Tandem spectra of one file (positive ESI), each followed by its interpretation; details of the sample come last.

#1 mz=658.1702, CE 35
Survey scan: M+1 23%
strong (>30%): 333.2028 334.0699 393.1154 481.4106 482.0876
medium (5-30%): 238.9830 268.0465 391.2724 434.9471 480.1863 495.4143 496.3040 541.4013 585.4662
Best ion formula, uncertain: C28H33O18+. The selected precursor is its M+1 isotope peak. Retention 1263 s.

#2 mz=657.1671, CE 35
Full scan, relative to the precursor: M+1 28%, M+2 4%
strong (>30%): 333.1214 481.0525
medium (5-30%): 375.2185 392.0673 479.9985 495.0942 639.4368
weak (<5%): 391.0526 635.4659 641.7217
Best ion formula, uncertain: C28H33O18+. This scan alone may not settle the call. Much of the strong signal is not assigned to this ion. Retention 1264 s.

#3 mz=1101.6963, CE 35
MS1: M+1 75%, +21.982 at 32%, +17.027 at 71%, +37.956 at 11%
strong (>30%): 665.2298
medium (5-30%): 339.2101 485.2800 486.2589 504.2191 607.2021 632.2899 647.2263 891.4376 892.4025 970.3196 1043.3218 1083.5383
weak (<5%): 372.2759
Tentatively Aureobasidin A, CCC(C)C1NC(=O)C2CCCN2C(=O)C(Cc2ccccc2)N(C)C(=O)C(Cc2ccccc2)NC(=O)C(C(C)C)N(C)C(=O)C(C(C)CC)OC(=O)C(C(C)(C)O)N(C)C(=O)C(CC(C)C)NC(=O)C(C(C)C)N(C)C1=O or a related isomer (C60H92N8O11, [M+H]+). Retention 1273 s.
Structure candidates for C60H92N8O11 [M+H]+, most likely first: 0.32 Aureobasidin A, CCC(C)C1NC(=O)C2CCCN2C(=O)C(Cc2ccccc2)N(C)C(=O)C(Cc2ccccc2)NC(=O)C(C(C)C)N(C)C(=O)C(C(C)CC)OC(=O)C(C(C)(C)O)N(C)C(=O)C(CC(C)C)NC(=O)C(C(C)C)N(C)C1=O | 0.05 CCC(C)C1OC(=O)C(C(C)(C)O)N(C)C(=O)C(CC(C)C)NC(=O)C(C(C)C)N(C)C(=O)C(CC(C)C)NC(=O)C2CCCN2C(=O)C(Cc2ccccc2)N(C)C(=O)C(Cc2ccccc2)NC(=O)C(C(C)C)N(C)C1=O | 0.63 none of these
Peaks: m/z 607.2021 C30H31N4O10+ | m/z 665.2298 C30H33N8O10+

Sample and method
Study organism: Spinacia oleracea
Instrument: LTQ-FT (Thermo Fisher Scientific)
Run details: treatment: no film; cultivar: Wasesaradaakari; organism: Spinacia oleracea; tissue: leaf
